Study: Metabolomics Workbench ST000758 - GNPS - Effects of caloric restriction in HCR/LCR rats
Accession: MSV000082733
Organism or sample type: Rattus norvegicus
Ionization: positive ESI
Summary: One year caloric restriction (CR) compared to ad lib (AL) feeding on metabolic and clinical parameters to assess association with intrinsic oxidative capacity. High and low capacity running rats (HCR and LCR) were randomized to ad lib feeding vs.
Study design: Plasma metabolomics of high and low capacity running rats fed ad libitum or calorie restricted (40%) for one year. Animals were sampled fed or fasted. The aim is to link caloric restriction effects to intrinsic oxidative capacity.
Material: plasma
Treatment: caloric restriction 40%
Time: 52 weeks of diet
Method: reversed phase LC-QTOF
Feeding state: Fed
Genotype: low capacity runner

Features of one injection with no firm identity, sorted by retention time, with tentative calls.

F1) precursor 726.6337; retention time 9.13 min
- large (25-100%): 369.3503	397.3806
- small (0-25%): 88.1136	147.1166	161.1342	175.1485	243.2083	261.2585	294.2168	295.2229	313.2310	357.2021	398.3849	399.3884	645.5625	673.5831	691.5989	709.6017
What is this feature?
Best ion formula, uncertain: C47H84NO4+.
Chance of each structure for C47H80O4 [M+NH4]+: CCCCCC=CC=CC(CCCCCCCC(=O)OC1CCC2(C)C(=CCC3C2CCC2(C)C(C(C)CCC(CC)C(C)C)CCC32)C1)OO (in silico): 11%; other: 89%
Peaks: 369.3503: C27H45+; 397.3806: C29H49+; 399.3884: C28H49N+•; 691.5989: C47H79O3+ (H2O + NH3 lost)

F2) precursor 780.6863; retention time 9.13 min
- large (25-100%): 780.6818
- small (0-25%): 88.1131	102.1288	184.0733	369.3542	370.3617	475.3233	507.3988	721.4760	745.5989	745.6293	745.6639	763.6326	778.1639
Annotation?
Low-mass fragments fit 102.1288 C6H16N+, 88.1131 C5H14N+. Formula: undetermined. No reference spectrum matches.

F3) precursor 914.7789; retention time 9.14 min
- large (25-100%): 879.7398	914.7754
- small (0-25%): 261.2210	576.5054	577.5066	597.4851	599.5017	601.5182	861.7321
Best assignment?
Best ion formula, uncertain: C57H104NO7+.
Peaks: 597.4851: C39H65O4+; 599.5017: C39H67O4+; 601.5182: C39H69O4+; 879.7398: C57H99O6+ (H2O + NH3 lost); 914.7754: precursor

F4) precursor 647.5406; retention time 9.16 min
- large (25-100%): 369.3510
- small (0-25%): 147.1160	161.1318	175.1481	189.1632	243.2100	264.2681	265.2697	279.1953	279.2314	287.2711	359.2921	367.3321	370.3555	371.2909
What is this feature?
[M+H]+ of C44H70O3; a weak lead is CCCCCCCCCCOc1ccc(C(=O)OC2CCC3(C)C(=CCC4C3CCC3(C)C(C(C)CCCC(C)C)CCC43)C2)cc1 or something close to it. Likely class: Steroids and steroid derivatives.
Chance of each structure for C44H70O3 [M+H]+: CCCCCCCCCCOc1ccc(C(=O)OC2CCC3(C)C(=CCC4C3CCC3(C)C(C(C)CCCC(C)C)CCC43)C2)cc1: 26%; CC(C)CCCC(C)C1CCC2C3CC=C4CC(OC(=O)CCCCCCCCCCOc5ccccc5)CCC4(C)C3CCC12C (in silico): 4%; CC(C)CCCC(C)C1CCC2C3CC=C4CC(OC(=O)CCc5cc(C(C)(C)C)c(O)c(C(C)(C)C)c5)CCC4(C)C3CCC12C (in silico): 3%; other: 67%
Peaks: 279.1953: C17H27O3+; 279.2314: C18H31O2+; 359.2921: C24H39O2+; 369.3510: C27H45+

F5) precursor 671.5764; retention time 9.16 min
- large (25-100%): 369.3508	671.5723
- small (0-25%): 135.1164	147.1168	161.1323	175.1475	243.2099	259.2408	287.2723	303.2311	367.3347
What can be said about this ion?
A weak lead: CE 20:5, C47H74O2, [M+H]+.
Peaks: 161.1323: C12H17+; 303.2311: C20H31O2+; 367.3347: C27H43+; 369.3508: C27H45+; 671.5723: precursor

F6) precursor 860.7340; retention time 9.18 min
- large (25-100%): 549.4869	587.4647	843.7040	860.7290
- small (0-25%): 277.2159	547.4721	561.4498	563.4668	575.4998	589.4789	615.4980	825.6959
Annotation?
Best ion formula, uncertain: C53H98NO7+.
Peaks: 277.2159: C18H29O2+; 549.4869: C35H65O4+; 561.4498: C35H61O5+; 587.4647: C37H63O5+; 589.4789: C37H65O5+; 615.4980: C39H67O5+; 843.7040: C53H95O7+ (NH3 lost); 860.7290: precursor

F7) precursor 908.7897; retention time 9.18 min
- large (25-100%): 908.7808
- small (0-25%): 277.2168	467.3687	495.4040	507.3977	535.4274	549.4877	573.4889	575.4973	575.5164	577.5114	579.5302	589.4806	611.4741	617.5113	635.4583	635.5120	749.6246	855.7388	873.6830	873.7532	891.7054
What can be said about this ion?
Mass differences fit H2O + NH3 to 873.7532. Formula: undetermined. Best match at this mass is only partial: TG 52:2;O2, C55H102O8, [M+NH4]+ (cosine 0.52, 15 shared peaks).

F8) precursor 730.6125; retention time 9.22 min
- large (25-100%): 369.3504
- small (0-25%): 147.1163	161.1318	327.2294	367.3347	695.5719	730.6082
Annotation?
Probably CE 22:6;O, C49H76O3, as [M+NH4]+.
Peaks: 369.3504: C27H45+; 695.5719: C49H75O2+ (H2O + NH3 lost); 730.6082: precursor

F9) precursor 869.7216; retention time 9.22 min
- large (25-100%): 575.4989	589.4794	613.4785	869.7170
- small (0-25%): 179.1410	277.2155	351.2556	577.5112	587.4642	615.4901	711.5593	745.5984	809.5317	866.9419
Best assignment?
Best ion formula, uncertain: C55H97O7+.
Peaks: 277.2155: C18H29O2+; 587.4642: C37H63O5+; 589.4794: C37H65O5+; 613.4785: C39H65O5+; 711.5593: C45H75O6+; 869.7170: precursor

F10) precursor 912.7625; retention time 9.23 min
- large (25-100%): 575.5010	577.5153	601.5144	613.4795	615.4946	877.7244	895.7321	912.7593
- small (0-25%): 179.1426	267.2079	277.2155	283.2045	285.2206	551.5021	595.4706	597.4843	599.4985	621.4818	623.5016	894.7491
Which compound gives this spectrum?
Best ion formula, uncertain: C57H102NO7+.
Peaks: 277.2155: C18H29O2+; 285.2206: C20H29O+; 575.5010: C37H67O4+; 577.5153: C37H69O4+; 595.4706: C39H63O4+; 597.4843: C39H65O4+; 613.4795: C39H65O5+; 615.4946: C39H67O5+; 877.7244: C57H97O6+ (H2O + NH3 lost); 895.7321: C57H99O7+ (NH3 lost); 912.7593: precursor

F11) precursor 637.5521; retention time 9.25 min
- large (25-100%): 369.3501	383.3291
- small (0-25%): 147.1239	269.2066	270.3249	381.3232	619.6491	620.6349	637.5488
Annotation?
Best ion formula, uncertain: C43H73O3+. This ion alone may not settle the call.
Peaks: 369.3501: C27H45+; 383.3291: C27H43O+; 637.5488: precursor

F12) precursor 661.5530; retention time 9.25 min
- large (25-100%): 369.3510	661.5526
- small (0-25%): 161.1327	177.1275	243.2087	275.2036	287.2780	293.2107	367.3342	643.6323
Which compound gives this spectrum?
A weak lead: CE 18:4;O, C45H72O3, [M+H]+. This scan alone may not settle the call.
Peaks: 293.2107: C18H29O3+; 369.3510: C27H45+; 661.5526: precursor

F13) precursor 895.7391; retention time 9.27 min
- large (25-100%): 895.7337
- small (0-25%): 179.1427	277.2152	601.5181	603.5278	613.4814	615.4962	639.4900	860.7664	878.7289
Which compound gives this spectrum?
Best ion formula, uncertain: C57H99O7+. This ion alone may not settle the call.
Peaks: 179.1427: C12H19O+; 277.2152: C18H29O2+; 601.5181: C39H69O4+; 613.4814: C39H65O5+; 615.4962: C39H67O5+; 895.7337: precursor

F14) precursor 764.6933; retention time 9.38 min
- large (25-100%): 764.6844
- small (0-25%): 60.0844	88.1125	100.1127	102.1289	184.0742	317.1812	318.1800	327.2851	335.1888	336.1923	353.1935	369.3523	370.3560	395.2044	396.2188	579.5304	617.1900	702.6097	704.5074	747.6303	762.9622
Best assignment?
Low-mass fragments fit 102.1289 C6H16N+, 100.1127 C6H14N+, 88.1125 C5H14N+. Formula: undetermined. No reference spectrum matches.

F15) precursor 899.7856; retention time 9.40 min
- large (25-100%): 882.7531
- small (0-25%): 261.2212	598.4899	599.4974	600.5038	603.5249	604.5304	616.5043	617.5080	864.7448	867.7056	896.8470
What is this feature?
Best ion formula, uncertain: C57H104NO6+. Likely class: Glycerolipids. The selected precursor is its M+1 isotope peak.

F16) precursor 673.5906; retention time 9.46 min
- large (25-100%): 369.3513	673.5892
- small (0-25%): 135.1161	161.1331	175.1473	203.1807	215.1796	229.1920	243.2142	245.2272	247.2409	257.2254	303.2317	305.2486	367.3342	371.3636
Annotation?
Probably CE 20:4, C47H76O2, as [M+H]+. This scan alone may not settle the call.
Peaks: 303.2317: C20H31O2+; 305.2486: C20H33O2+; 367.3342: C27H43+; 369.3513: C27H45+; 673.5892: precursor

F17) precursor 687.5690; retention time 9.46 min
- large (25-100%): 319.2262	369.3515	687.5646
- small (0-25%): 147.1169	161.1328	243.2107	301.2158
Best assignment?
Formula candidates: C47H75O3+ (score 0.43, explains 94%). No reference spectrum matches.

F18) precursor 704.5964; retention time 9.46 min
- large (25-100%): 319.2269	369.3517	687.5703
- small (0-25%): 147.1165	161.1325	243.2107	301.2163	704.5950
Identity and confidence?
Probably CE 20:5;O, C47H74O3, as [M+NH4]+.
Peaks: 301.2163: C20H29O2+; 319.2269: C20H31O3+; 369.3517: C27H45+; 687.5703: C47H75O3+ (NH3 lost); 704.5950: precursor

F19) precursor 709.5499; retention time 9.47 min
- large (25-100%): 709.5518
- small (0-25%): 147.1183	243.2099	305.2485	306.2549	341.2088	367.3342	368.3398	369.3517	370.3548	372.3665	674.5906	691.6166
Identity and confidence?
Probably CE 20:5;O, C47H74O3, as [M+Na]+. This ion alone may not settle the call.
Peaks: 305.2485: C20H33O2+; 709.5518: precursor

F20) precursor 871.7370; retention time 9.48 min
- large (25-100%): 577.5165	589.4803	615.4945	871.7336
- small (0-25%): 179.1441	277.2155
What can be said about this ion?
Best ion formula, uncertain: C55H99O7+.
Peaks: 179.1441: C12H19O+; 277.2155: C18H29O2+; 577.5165: C37H69O4+; 589.4803: C37H65O5+; 615.4945: C39H67O5+; 871.7336: precursor

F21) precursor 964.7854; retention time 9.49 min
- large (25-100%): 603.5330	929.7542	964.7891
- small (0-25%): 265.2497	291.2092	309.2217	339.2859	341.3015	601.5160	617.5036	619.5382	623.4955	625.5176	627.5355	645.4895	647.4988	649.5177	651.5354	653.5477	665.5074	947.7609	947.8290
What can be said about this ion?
Best ion formula, uncertain: C61H106NO7+.
Peaks: 309.2217: C22H29O+; 601.5160: C39H69O4+; 603.5330: C39H71O4+; 625.5176: C41H69O4+; 627.5355: C41H71O4+; 647.4988: C43H67O4+; 929.7542: C61H101O6+ (H2O + NH3 lost); 964.7891: precursor

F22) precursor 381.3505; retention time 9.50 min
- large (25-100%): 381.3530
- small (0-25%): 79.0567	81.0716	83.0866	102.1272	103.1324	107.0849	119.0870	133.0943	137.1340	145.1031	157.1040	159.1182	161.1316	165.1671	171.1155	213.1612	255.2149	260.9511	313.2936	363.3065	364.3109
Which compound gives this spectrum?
Best ion formula, uncertain: C28H45+. This scan alone may not settle the call.
